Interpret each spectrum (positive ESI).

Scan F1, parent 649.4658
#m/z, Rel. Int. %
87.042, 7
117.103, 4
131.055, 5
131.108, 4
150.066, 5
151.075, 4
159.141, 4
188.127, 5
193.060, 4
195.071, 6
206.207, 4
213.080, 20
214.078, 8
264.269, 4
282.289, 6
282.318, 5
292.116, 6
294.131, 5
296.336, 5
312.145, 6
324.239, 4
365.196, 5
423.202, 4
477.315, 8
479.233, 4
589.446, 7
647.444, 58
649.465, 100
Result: Precursor loses C2H4O2 to 589.446. No formula scored well. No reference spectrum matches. Retention 496 s.

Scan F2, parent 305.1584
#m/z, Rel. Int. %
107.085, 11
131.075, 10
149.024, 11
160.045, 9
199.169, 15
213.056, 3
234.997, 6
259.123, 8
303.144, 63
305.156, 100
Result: Ranked ion formulas (unconfirmed): C14H25O7+ (58% of fragment height). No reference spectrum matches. Retention 530 s.

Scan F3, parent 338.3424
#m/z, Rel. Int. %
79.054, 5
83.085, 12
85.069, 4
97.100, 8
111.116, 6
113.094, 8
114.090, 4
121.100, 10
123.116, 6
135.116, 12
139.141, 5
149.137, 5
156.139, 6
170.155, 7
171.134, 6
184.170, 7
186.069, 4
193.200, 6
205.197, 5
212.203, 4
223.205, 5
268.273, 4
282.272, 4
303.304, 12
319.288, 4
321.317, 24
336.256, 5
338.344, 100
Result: Composition C22H44NO+; not identified further. Retention 514 s.

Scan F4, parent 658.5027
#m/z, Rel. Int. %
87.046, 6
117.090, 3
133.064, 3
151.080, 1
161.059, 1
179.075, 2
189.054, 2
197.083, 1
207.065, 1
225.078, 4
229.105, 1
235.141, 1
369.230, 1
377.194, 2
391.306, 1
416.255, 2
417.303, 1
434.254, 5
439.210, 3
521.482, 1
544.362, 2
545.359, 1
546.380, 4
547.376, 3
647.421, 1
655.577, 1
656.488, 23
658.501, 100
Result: Ranked ion formulas (unconfirmed): C40H68NO6+ (65% of fragment height). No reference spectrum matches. Retention 504 s.

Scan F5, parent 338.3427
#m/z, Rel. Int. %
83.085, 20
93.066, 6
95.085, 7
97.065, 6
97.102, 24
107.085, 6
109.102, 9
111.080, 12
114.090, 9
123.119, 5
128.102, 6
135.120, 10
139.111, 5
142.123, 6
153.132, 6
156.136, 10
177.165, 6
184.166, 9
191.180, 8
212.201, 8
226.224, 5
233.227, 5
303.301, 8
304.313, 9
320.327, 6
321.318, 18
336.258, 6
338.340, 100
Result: Probably FA 22:1 amide, C22H43NO, as [M+H]+. Retention 514 s.

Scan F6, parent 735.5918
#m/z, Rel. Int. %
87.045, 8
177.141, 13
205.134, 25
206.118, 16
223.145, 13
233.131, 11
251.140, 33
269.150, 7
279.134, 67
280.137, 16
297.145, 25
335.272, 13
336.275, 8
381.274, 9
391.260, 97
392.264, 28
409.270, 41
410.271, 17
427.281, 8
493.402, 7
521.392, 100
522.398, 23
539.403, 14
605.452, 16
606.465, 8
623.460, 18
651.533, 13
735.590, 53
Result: C43H79N2O7+; most likely C43H78N2O7 as [M+H]+. No structure assigned. Retention 510 s.
Fragment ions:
- 735.590 = C43H79N2O7+ precursor
- 623.460 = C35H63N2O7+
- 605.452 = C35H61N2O6+
- 539.403 = C30H55N2O6+
- 521.392 = C30H53N2O5+
- 493.402 = C29H53N2O4+
- 427.281 = C22H39N2O6+
- 409.270 = C22H37N2O5+
- 381.274 = C21H37N2O4+
- 336.275 = C17H38NO5+
- 335.272 = C25H35+
- 297.145 = C14H21N2O5+
- 279.134 = C14H19N2O4+
- 269.150 = C13H21N2O4+
- 251.140 = C13H19N2O3+
- 233.131 = C18H17+
- 206.118 = C12H16NO2+
- 205.134 = C12H17N2O+
- 87.045 = C4H7O2+

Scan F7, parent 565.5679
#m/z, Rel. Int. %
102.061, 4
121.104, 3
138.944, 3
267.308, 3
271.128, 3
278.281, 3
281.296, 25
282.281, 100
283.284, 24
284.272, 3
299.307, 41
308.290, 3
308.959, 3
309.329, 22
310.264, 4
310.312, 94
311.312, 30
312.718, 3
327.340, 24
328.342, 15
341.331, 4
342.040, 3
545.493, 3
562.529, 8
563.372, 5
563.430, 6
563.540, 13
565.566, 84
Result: Tentative composition C36H73N2O2+. This scan alone may not settle the call. Retention 514 s.

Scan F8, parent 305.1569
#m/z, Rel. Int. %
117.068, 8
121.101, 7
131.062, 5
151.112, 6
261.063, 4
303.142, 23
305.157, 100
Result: Ranked ion formulas (unconfirmed): C12H26NaO7+ (75% of fragment height). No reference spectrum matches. Retention 532 s.

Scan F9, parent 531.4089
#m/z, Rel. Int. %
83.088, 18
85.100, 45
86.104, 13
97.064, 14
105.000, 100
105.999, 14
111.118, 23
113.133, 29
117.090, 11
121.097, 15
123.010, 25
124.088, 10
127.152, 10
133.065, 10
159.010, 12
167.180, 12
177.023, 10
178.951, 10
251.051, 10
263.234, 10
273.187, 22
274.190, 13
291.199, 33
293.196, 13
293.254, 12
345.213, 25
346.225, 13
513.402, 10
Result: No formula scored well. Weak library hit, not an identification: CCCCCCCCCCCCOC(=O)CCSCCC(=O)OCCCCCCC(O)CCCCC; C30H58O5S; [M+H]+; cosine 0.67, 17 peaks. Retention 531 s.

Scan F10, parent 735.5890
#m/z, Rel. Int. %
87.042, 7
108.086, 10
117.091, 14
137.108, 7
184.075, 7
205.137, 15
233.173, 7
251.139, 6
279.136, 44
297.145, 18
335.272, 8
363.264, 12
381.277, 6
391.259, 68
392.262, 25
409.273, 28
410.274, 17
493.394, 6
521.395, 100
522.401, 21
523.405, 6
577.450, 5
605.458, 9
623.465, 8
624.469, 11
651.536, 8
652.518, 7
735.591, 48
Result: C43H79N2O7+; most likely C43H78N2O7 as [M+H]+. No structure assigned. Retention 512 s.
Fragment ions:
- 735.591 = C43H79N2O7+ precursor
- 624.469 = C35H64N2O7+•
- 623.465 = C35H63N2O7+
- 522.401 = C30H54N2O5+•
- 521.395 = C30H53N2O5+
- 391.259 = C22H35N2O4+
- 363.264 = C21H35N2O3+
- 335.272 = C25H35+
- 297.145 = C14H21N2O5+
- 279.136 = C19H19O2+
- 251.139 = C13H19N2O3+
- 233.173 = C12H25O4+
- 184.075 = C12H10NO+
- 137.108 = C8H13N2+
- 117.091 = C6H13O2+

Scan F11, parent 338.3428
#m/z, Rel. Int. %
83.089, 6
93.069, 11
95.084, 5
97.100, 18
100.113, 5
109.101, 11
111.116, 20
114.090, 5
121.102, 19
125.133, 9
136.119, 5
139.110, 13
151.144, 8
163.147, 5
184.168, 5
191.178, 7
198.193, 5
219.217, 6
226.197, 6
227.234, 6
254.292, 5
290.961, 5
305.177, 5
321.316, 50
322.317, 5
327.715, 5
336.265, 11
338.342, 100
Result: C22H44NO+; most likely C22H43NO as [M+H]+. No structure assigned. Retention 513 s.

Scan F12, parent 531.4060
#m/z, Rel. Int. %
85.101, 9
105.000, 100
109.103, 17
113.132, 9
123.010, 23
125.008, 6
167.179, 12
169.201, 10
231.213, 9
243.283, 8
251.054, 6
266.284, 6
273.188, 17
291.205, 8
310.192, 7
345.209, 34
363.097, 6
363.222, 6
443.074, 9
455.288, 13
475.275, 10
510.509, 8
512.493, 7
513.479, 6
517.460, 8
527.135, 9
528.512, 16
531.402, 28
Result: Likely CCCCCCCCCCCCOC(=O)CCSCCC(=O)OCCCCCCC(O)CCCCC or a close isomer (C30H58O5S, [M+H]+). Likely class: Carboxylic acids and derivatives. Retention 520 s.
Fragment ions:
- 531.402 = C30H59O5S+ precursor
- 345.209 = C18H33O4S+
- 273.188 = C15H29O2S+
- 231.213 = C14H31S+
- 167.179 = C12H23+
- 123.010 = C3H7O3S+
- 113.132 = C8H17+
- 105.000 = C3H5O2S+
- 85.101 = C6H13+
Ranked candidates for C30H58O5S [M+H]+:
- 0.17 Didodecyl 3,3'-sulphinylbispropionate, CCCCCCCCCCCCOC(=O)CC[S+]([O-])CCC(=O)OCCCCCCCCCCCC
- 0.12 CCCCCCCCCCCCOC(=O)CCSCCC(=O)OCCCCCCC(O)CCCCC
- 0.71 not listed

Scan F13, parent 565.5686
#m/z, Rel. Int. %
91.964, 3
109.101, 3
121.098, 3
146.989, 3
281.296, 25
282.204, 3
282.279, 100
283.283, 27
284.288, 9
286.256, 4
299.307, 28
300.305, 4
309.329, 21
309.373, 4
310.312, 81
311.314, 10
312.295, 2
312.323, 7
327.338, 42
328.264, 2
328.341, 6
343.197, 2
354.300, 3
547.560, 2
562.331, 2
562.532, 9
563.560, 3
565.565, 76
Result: Tentative composition C36H73N2O2+. This scan alone may not settle the call. Retention 516 s.
Fragment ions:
- 565.565 = C36H73N2O2+ precursor
- 327.338 = C20H43N2O+
- 299.307 = C18H39N2O+
- 282.279 = C18H36NO+
- 281.296 = C18H37N2+
Ranked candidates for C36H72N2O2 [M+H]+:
- 0.11 N-[2-(hexadecanoylamino)ethyl]octadecanamide, CCCCCCCCCCCCCCCCCC(=O)NCCNC(=O)CCCCCCCCCCCCCCC
- 0.08 N-[4-(hexadecanoylamino)butyl]hexadecanamide, CCCCCCCCCCCCCCCC(=O)NCCCCNC(=O)CCCCCCCCCCCCCCC
- 0.81 not listed

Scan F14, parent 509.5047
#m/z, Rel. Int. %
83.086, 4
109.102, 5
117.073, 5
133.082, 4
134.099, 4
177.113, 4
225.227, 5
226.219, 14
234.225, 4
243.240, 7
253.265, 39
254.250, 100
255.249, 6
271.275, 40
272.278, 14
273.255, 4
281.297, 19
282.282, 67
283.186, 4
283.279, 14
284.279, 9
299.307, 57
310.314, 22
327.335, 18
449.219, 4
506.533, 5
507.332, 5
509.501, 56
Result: Composition C32H65N2O2+; not identified further. This scan alone may not settle the call. Retention 524 s.

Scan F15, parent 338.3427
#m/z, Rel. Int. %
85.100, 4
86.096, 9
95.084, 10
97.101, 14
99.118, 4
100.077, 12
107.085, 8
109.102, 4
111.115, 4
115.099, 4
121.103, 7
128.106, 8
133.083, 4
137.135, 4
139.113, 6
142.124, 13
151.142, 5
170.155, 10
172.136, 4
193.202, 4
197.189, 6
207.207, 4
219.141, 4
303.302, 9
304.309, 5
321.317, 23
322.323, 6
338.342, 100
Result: Composition C22H44NO+; not identified further. This scan alone may not settle the call. Retention 515 s.

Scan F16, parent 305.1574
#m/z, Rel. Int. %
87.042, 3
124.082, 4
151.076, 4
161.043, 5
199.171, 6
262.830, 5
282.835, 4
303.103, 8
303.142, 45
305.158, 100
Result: Ranked ion formulas (unconfirmed): C14H25O7+ (45% of fragment height). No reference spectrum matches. Retention 531 s.

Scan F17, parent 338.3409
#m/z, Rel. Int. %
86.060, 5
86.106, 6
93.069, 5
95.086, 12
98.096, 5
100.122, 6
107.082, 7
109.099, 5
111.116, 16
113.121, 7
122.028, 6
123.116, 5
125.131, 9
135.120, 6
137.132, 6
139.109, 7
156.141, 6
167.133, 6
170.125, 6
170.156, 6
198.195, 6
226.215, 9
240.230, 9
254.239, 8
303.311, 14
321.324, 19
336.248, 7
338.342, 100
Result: Composition C22H44NO+; not identified further. This scan alone may not settle the call. Retention 546 s.

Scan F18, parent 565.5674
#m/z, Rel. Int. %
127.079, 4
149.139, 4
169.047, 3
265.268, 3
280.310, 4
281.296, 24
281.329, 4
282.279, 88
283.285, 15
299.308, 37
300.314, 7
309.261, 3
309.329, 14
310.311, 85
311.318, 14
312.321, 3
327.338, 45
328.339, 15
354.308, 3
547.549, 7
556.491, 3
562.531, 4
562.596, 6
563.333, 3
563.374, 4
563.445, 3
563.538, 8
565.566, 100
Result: Likely N-[2-(hexadecanoylamino)ethyl]octadecanamide, CCCCCCCCCCCCCCCCCC(=O)NCCNC(=O)CCCCCCCCCCCCCCC or a close isomer (C36H72N2O2, [M+H]+). Retention 515 s.
Fragment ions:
- 565.566 = C36H73N2O2+ precursor
- 327.338 = C20H43N2O+
- 310.311 = C20H40NO+
- 282.279 = C18H36NO+
- 281.296 = C18H37N2+
Ranked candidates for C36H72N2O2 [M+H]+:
- 0.71 N-[2-(hexadecanoylamino)ethyl]octadecanamide, CCCCCCCCCCCCCCCCCC(=O)NCCNC(=O)CCCCCCCCCCCCCCC
- 0.29 not listed

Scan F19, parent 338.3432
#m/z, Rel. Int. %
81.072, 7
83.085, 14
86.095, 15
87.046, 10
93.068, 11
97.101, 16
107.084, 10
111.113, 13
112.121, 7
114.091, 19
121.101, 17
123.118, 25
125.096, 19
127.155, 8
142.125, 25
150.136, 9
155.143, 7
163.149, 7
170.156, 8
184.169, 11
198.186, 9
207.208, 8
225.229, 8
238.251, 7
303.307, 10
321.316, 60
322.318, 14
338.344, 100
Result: A weak lead: FA 22:1 amide, C22H43NO, [M+H]+. Retention 495 s.

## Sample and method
MS platform: maXis
Sample: run type: blank
Project: AMG 500 09202016
Tags: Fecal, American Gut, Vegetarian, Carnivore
